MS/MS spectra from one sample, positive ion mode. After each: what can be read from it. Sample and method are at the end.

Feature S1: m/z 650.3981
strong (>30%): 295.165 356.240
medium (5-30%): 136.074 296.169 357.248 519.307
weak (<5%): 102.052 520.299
Ion C34H56N3O9+, likely [M+H]+ of C34H55N3O9; structure open. Likely class: Polypeptides. (p = 0.82). tR 21.0 min.
Annotated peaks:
136.074 = C8H10NO+

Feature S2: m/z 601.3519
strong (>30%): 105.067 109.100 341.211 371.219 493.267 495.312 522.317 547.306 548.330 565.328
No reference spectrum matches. No confident formula. Mass differences fit 2 H2O to 565.328. tR 20.9 min.

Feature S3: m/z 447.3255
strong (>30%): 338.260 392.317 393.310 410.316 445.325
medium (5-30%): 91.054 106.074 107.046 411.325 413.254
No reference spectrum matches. No confident formula. tR 20.7 min.

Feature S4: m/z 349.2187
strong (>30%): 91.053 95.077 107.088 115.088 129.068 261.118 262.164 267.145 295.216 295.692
Ion formula probably C24H29O2+. This ion alone may not settle the call. Much of the strong signal is not assigned to this ion. tR 20.9 min.

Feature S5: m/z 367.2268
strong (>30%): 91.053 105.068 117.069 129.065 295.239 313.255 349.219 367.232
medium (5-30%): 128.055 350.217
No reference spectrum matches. No confident formula. tR 20.9 min.

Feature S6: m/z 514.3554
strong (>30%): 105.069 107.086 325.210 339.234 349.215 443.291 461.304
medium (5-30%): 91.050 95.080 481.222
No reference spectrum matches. No confident formula. Fragments with one fitting formula: 107.086 C8H11+. tR 21.0 min.

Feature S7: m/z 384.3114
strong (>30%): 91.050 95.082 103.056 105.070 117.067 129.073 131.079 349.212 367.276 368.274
Ion formula probably C22H42NO4+. A better scan would help confirm this. Much of the strong signal is not assigned to this ion. tR 20.8 min.

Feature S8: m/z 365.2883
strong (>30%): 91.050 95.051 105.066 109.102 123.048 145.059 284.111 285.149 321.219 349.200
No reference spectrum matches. No confident formula. Fragments with one fitting formula: 109.102 C8H13+, 95.051 C6H7O+. tR 21.0 min.

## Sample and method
Sample origin: Bacillus velezensis
MS platform: micrOTOF-Q II
Study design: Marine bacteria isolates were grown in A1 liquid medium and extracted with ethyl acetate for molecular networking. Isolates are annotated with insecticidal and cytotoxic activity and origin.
Extract: ethyl acetate
Material: bacterial culture extract
Method: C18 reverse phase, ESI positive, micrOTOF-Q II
Medium: A1 liquid medium
Insecticidal activity class: C
Study: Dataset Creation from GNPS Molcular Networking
Keywords: Marine, Bacteria
